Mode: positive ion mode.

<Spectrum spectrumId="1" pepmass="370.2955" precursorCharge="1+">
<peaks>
<ion mz="60.0812" intensity="131" assignment="C3H10N+"/>
<ion mz="85.0285" intensity="1000" assignment="C4H5O2+"/>
<ion mz="90.9766" intensity="117"/>
<ion mz="105.0701" intensity="27"/>
<ion mz="230.0631" intensity="29"/>
<ion mz="268.2637" intensity="241" assignment="C17H34NO+"/>
<ion mz="310.3429" intensity="28"/>
<ion mz="310.3836" intensity="26"/>
<ion mz="311.2194" intensity="37"/>
<ion mz="370.2958" intensity="507" assignment="C21H40NO4+ (precursor)"/>
</peaks>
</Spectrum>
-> Ion C21H40NO4+, likely [M]+ of C21H40NO4; structure open. RT 334 s.

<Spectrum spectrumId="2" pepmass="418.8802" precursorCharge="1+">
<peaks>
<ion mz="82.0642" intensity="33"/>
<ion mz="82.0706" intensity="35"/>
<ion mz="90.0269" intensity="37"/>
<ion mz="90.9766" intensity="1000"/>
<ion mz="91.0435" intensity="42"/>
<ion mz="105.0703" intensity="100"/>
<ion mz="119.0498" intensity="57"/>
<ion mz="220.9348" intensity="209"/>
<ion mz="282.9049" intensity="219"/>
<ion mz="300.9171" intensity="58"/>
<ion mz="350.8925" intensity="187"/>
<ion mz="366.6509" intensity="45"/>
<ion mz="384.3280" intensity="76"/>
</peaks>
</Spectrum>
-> Reads as inorganic or metal-containing ion. RT 334 s.

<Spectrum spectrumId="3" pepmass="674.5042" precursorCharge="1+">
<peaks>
<ion mz="57.0342" intensity="107" assignment="C3H5O+"/>
<ion mz="59.0496" intensity="1000" assignment="C3H7O+"/>
<ion mz="61.9740" intensity="29"/>
<ion mz="117.0911" intensity="386" assignment="C6H13O2+"/>
<ion mz="175.1337" intensity="156" assignment="C9H19O3+"/>
<ion mz="233.1753" intensity="36"/>
<ion mz="418.1445" intensity="33"/>
<ion mz="447.3535" intensity="31"/>
</peaks>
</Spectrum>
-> [M+NH4]+ of C33H68O12, probably PPG (11), CC(O)COC(C)COC(C)COC(C)COC(C)COC(C)COC(C)COC(C)COC(C)COC(C)COC(C)CO. RT 336 s.
Candidates for C33H68O12 [M+NH4]+, with the chance of each: PPG (11), CC(O)COC(C)COC(C)COC(C)COC(C)COC(C)COC(C)COC(C)COC(C)COC(C)COC(C)CO 83% | something else 17%

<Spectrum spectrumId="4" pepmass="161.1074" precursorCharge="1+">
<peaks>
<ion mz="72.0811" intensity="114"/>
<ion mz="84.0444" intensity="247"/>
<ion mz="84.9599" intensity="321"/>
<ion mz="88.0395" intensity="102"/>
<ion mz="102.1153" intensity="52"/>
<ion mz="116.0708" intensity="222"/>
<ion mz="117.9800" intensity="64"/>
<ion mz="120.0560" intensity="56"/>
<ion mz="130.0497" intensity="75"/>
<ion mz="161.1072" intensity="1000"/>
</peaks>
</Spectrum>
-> Tentative composition C10H13N2+. A better scan would help confirm this. RT 336 s.

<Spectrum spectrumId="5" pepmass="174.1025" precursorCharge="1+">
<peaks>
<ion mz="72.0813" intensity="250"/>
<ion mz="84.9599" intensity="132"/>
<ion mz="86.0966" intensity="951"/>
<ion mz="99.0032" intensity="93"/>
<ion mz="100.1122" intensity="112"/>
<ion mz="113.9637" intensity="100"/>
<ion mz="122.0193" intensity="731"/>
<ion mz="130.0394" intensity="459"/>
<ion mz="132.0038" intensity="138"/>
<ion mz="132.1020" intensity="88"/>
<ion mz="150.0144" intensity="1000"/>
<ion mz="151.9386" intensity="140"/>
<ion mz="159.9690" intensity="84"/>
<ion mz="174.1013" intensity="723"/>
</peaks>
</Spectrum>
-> Tentative composition C10H12N3+. This spectrum alone may not be enough to confirm it. RT 337 s.

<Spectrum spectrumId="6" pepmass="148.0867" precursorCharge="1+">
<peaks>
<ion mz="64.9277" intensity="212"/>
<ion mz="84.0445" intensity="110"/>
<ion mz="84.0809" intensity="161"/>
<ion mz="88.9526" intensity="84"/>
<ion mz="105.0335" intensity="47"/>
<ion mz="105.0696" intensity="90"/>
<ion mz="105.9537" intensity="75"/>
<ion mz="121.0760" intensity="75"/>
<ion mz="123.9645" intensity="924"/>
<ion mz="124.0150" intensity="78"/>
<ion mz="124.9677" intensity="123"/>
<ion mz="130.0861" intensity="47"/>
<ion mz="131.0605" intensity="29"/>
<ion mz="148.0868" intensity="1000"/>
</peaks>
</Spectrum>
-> Tentative composition C8H10N3+. A better scan would help confirm this. RT 338 s.

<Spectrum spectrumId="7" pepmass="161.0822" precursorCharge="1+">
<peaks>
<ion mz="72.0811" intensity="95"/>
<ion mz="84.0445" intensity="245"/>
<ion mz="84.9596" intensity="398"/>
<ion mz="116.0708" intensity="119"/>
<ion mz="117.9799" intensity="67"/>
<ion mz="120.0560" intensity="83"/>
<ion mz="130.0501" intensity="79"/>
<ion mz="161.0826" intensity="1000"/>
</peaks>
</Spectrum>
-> Tentative composition C8H9N4+. RT 339 s.

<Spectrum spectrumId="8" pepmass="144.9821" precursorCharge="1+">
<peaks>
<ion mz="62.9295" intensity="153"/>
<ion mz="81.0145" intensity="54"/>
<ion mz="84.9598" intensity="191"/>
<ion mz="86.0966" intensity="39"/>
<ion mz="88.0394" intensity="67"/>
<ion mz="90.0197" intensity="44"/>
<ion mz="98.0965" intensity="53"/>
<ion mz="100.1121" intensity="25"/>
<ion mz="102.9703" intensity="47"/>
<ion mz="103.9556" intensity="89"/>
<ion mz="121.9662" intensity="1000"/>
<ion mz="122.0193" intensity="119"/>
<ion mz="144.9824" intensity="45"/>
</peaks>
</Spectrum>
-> Reads as inorganic or metal-containing ion. RT 339 s.

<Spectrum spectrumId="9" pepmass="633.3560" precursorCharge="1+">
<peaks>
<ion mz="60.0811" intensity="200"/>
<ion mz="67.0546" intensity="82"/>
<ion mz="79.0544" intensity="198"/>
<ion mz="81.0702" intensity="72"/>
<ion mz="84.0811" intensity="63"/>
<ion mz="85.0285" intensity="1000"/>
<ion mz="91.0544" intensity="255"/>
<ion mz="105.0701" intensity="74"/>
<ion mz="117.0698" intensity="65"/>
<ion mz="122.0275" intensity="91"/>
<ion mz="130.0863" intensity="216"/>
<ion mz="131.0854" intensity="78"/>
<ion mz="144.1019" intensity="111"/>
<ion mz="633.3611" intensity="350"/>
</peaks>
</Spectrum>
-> By mass alone: 144.1019 C7H14NO2+, 131.0854 C10H11+, 130.0863 C6H12NO2+, 117.0698 C9H9+, 105.0701 C8H9+, 91.0544 C7H7+, 85.0285 C4H5O2+, 84.0811 C5H10N+, 81.0702 C6H9+, 79.0544 C6H7+, 67.0546 C5H7+, 60.0811 C3H10N+. No formula scored well. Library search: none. RT 340 s.

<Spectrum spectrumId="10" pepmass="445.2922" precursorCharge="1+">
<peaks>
<ion mz="56.8975" intensity="41"/>
<ion mz="66.9806" intensity="48"/>
<ion mz="69.0964" intensity="57"/>
<ion mz="90.9767" intensity="94"/>
<ion mz="105.0697" intensity="81" assignment="C8H9+"/>
<ion mz="119.0858" intensity="566" assignment="C9H11+"/>
<ion mz="135.0809" intensity="70" assignment="C9H11O+"/>
<ion mz="349.8848" intensity="63"/>
<ion mz="445.2930" intensity="1000" assignment="C25H42NaO5+ (precursor)"/>
</peaks>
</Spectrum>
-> [M+Na]+ of C25H42O5; a weak lead is Cholic Acid, Methyl Ester, COC(=O)CCC(C)C1CCC2C3C(O)CC4CC(O)CCC4(C)C3CC(O)C12C or something close to it. Another ion of the same compound would help confirm this. RT 341 s.

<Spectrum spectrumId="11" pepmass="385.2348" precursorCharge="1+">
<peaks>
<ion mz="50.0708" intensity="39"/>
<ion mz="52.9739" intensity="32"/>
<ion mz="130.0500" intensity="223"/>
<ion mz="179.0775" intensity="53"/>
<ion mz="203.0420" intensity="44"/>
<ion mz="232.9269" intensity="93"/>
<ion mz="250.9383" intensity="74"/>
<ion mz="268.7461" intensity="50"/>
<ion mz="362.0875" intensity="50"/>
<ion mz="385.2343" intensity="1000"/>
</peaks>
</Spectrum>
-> Tentative composition C22H34NaO4+. A better scan would help confirm this. RT 343 s.

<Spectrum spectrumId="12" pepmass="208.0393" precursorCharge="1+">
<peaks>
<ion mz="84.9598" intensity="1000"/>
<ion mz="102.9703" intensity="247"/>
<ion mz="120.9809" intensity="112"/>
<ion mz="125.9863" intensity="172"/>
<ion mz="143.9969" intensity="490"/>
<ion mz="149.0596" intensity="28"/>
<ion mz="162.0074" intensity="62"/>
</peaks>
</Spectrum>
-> Likely calcium adduct ion: CaC7H10N3O2+. RT 344 s.

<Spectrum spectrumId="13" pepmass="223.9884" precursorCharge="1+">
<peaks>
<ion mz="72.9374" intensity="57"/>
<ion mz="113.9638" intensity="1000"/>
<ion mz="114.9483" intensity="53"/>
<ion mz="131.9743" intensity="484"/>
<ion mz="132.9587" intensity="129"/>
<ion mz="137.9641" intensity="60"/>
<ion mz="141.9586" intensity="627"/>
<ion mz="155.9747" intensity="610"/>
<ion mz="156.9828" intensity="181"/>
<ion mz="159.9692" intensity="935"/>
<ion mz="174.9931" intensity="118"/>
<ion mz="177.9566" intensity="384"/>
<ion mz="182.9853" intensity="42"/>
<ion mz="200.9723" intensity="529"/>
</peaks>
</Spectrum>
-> Reads as inorganic or metal-containing ion. RT 345 s.

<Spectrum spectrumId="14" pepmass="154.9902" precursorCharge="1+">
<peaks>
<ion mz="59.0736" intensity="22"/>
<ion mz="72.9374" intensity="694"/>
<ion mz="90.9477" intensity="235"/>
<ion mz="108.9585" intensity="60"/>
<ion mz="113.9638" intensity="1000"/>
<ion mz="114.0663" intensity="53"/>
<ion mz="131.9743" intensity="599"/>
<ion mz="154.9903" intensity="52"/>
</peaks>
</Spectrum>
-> Reads as inorganic or metal-containing ion. RT 346 s.

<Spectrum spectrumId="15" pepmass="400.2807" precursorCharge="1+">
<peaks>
<ion mz="57.0706" intensity="52" assignment="C4H9+"/>
<ion mz="71.0120" intensity="25"/>
<ion mz="71.0859" intensity="42" assignment="C5H11+"/>
<ion mz="74.0241" intensity="25"/>
<ion mz="87.0555" intensity="221" assignment="C3H7N2O+"/>
<ion mz="129.0540" intensity="37"/>
<ion mz="132.1637" intensity="27"/>
<ion mz="133.0608" intensity="1000" assignment="C4H9N2O3+"/>
<ion mz="134.0191" intensity="35"/>
<ion mz="135.0026" intensity="45"/>
<ion mz="173.0556" intensity="46" assignment="C6H9N2O4+"/>
<ion mz="211.2066" intensity="112" assignment="C14H27O+"/>
<ion mz="268.2262" intensity="33"/>
</peaks>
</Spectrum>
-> [M+H]+ of C20H37N3O5; a weak lead is CCCCCCCCCCCCCC(=O)NCC(=O)NC(CC(N)=O)C(=O)O or something close to it. RT 349 s.
Candidates for C20H37N3O5 [M+H]+, with the chance of each: CCCCCCCCCCCCCC(=O)NCC(=O)NC(CC(N)=O)C(=O)O 66% | something else 34%

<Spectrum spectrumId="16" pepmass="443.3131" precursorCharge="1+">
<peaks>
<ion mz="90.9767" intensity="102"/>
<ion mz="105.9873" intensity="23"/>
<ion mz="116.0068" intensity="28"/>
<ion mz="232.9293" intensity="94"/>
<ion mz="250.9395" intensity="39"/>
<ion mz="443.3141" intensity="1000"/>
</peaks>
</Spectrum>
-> Ion formula C26H44NaO4+; adduct and structure open. Another ion of the same compound would help confirm this. RT 350 s.

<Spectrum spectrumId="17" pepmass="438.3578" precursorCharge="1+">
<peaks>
<ion mz="90.9765" intensity="202"/>
<ion mz="113.0962" intensity="313" assignment="C7H13O+"/>
<ion mz="147.1170" intensity="46" assignment="C11H15+"/>
<ion mz="187.1484" intensity="79" assignment="C14H19+"/>
<ion mz="201.1637" intensity="52" assignment="C15H21+"/>
<ion mz="213.1632" intensity="56" assignment="C16H21+"/>
<ion mz="239.1800" intensity="202" assignment="C18H23+"/>
<ion mz="241.1965" intensity="54"/>
<ion mz="295.2415" intensity="76"/>
<ion mz="349.2898" intensity="592" assignment="C26H37+ (loss of H11NO4)"/>
<ion mz="350.2907" intensity="53"/>
<ion mz="367.3003" intensity="1000" assignment="C26H39O+ (loss of H9NO3)"/>
<ion mz="368.3033" intensity="179"/>
<ion mz="385.3115" intensity="625" assignment="C26H41O2+ (loss of 2 H2O + NH3)"/>
</peaks>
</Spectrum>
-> [M+NH4]+ of C26H44O4; best candidate, uncertain: CCC(=O)CCC(C)C1CCC2C3C(O)CC4CC(O)CCC4(C)C3CC(O)C12C. Class: Steroids and steroid derivatives. RT 350 s.
Candidates for C26H44O4 [M+NH4]+, with the chance of each: CCC(=O)CCC(C)C1CCC2C3C(O)CC4CC(O)CCC4(C)C3CC(O)C12C 52% | something else 48%

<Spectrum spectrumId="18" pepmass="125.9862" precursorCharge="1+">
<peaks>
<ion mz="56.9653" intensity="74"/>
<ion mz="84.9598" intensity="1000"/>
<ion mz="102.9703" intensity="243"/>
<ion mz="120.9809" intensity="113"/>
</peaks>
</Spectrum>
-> Likely calcium adduct ion: CaC3H4NO2+. RT 352 s.

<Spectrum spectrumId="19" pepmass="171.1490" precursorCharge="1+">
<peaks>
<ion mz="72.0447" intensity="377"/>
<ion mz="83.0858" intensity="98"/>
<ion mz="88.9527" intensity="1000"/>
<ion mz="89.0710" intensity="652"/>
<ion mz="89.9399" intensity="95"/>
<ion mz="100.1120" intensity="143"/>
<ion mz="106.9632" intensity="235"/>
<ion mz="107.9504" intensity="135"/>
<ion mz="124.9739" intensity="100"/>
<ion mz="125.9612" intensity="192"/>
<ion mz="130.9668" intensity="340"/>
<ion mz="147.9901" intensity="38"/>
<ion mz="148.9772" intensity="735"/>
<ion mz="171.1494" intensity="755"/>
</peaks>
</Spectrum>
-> Ion C9H19N2O+, likely [M+H]+ of C9H18N2O; structure open. Much of the strong signal is not assigned to this ion. RT 353 s.

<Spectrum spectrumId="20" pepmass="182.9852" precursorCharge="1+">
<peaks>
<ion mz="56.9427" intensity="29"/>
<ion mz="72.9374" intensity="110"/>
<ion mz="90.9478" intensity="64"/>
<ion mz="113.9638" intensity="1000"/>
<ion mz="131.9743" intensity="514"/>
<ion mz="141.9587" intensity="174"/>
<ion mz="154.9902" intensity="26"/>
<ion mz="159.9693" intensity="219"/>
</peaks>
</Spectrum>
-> Reads as inorganic or metal-containing ion. RT 354 s.

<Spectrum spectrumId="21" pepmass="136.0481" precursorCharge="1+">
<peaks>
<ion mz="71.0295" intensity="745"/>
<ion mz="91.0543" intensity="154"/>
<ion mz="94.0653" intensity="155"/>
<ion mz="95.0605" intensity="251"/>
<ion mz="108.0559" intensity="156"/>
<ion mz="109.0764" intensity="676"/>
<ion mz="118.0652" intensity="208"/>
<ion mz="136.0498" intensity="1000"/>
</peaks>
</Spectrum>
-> Ion formula C4H7N3NaO+; adduct and structure open. Another ion of the same compound would help confirm this. RT 354 s.

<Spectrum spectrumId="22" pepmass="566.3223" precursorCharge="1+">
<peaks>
<ion mz="67.0548" intensity="82" assignment="C5H7+"/>
<ion mz="81.0702" intensity="85" assignment="C6H9+"/>
<ion mz="86.0967" intensity="456" assignment="C5H12N+"/>
<ion mz="91.0542" intensity="55" assignment="C7H7+"/>
<ion mz="93.0700" intensity="81" assignment="C7H9+"/>
<ion mz="95.0857" intensity="57" assignment="C7H11+"/>
<ion mz="104.1070" intensity="104" assignment="C5H14NO+"/>
<ion mz="119.0857" intensity="63" assignment="C9H11+"/>
<ion mz="146.9820" intensity="1000" assignment="C2H5NaO4P+"/>
<ion mz="203.1793" intensity="54" assignment="C15H23+"/>
<ion mz="361.2751" intensity="59" assignment="C23H37O3+"/>
<ion mz="383.2547" intensity="154"/>
<ion mz="507.2485" intensity="394" assignment="C25H41NaO7P+ (loss of C3H9N)"/>
<ion mz="566.3231" intensity="129" assignment="C28H50NNaO7P+ (precursor)"/>
</peaks>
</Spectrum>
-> Ion C28H50NNaO7P+, likely [M+Na]+ of C28H50NO7P; structure open. RT 357 s.

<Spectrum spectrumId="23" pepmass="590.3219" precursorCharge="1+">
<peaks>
<ion mz="67.0545" intensity="39"/>
<ion mz="79.0545" intensity="40"/>
<ion mz="85.0207" intensity="40"/>
<ion mz="86.0965" intensity="475" assignment="C5H12N+"/>
<ion mz="91.0545" intensity="58" assignment="C7H7+"/>
<ion mz="102.0473" intensity="44"/>
<ion mz="107.0854" intensity="41" assignment="C8H11+"/>
<ion mz="146.9821" intensity="1000" assignment="C2H5NaO4P+"/>
<ion mz="385.2764" intensity="59"/>
<ion mz="407.2555" intensity="240"/>
<ion mz="461.2035" intensity="48"/>
<ion mz="467.8881" intensity="43"/>
<ion mz="480.0551" intensity="41"/>
<ion mz="531.2487" intensity="383" assignment="C27H41NaO7P+ (loss of C3H9N)"/>
</peaks>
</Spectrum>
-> A weak lead: LPC 22:6, C30H50NO7P, [M+Na]+. RT 358 s.

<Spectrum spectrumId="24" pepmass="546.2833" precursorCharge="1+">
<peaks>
<ion mz="86.0965" intensity="133" assignment="C5H12N+"/>
<ion mz="87.1000" intensity="35"/>
<ion mz="88.0395" intensity="64" assignment="C3H6NO2+"/>
<ion mz="106.0498" intensity="44" assignment="C3H8NO3+"/>
<ion mz="124.9997" intensity="64" assignment="C2H6O4P+"/>
<ion mz="184.0735" intensity="1000" assignment="C5H15NO4P+"/>
<ion mz="185.0772" intensity="234"/>
<ion mz="186.0775" intensity="75"/>
<ion mz="361.2734" intensity="35"/>
</peaks>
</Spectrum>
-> A weak lead: LPS 20:4, C26H44NO9P, [M+H]+. RT 358 s.

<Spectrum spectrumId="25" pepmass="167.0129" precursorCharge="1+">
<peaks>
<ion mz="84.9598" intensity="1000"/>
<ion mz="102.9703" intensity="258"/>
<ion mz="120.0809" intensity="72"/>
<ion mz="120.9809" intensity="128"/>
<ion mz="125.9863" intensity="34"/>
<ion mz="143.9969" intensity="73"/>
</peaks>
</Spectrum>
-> Reads as inorganic or metal-containing ion. RT 358 s.

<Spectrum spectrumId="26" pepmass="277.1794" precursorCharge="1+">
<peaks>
<ion mz="57.0704" intensity="516" assignment="C4H9+"/>
<ion mz="90.9771" intensity="86"/>
<ion mz="93.8702" intensity="61"/>
<ion mz="103.9461" intensity="55"/>
<ion mz="147.0443" intensity="719" assignment="C9H7O2+"/>
<ion mz="165.0548" intensity="1000" assignment="C9H9O3+"/>
<ion mz="203.1060" intensity="120" assignment="C13H15O2+ (loss of C4H10O)"/>
<ion mz="213.9231" intensity="404"/>
<ion mz="221.1181" intensity="457" assignment="C13H17O3+ (loss of C4H8)"/>
<ion mz="271.0119" intensity="69"/>
</peaks>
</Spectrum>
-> [M+H]+ of C17H24O3; best candidate, uncertain: 3,5-Di-tert-butyl-4-hydroxycinnamic acid, (E)-, CC(C)(C)c1cc(C=CC(=O)O)cc(C(C)(C)C)c1O. RT 359 s.
Candidates for C17H24O3 [M+H]+, with the chance of each: 3,5-Di-tert-butyl-4-hydroxycinnamic acid, (E)-, CC(C)(C)c1cc(C=CC(=O)O)cc(C(C)(C)C)c1O 52% | 6,8-ditert-butyl-2-hydroxy-2,3-dihydrochromen-4-one, CC(C)(C)c1cc2c(c(C(C)(C)C)c1)OC(O)CC2=O 4% | something else 44%

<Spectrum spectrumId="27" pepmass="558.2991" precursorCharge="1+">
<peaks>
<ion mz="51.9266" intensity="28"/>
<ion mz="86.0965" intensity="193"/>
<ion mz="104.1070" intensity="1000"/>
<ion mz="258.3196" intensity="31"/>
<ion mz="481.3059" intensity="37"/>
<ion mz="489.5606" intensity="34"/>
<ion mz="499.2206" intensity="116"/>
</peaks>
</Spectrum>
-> By mass alone: 104.1070 C5H14NO+, 86.0965 C5H12N+. Candidate ion formulas, none certain: C30H44N3O5S+ (score 0.13, explains 65%). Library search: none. RT 361 s.

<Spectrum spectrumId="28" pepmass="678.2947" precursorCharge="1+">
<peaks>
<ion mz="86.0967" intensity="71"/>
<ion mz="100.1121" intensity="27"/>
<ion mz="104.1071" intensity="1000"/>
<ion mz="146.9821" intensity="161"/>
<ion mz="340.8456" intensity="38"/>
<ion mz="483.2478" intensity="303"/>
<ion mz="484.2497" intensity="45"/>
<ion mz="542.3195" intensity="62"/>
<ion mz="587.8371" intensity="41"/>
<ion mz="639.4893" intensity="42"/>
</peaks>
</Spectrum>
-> By mass alone: 104.1071 C5H14NO+, 86.0967 C5H12N+. No formula scored well. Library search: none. RT 362 s.

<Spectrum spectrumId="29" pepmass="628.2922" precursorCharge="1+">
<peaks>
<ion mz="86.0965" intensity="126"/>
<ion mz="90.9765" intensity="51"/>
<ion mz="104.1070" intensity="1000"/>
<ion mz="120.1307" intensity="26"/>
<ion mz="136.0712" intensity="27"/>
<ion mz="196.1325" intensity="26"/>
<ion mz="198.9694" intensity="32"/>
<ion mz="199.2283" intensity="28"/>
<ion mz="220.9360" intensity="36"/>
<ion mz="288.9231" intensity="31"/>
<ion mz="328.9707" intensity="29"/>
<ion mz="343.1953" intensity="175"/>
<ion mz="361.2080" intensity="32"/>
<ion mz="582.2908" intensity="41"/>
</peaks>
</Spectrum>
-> By mass alone: 104.1070 C5H14NO+, 86.0965 C5H12N+. No formula scored well. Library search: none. RT 362 s.
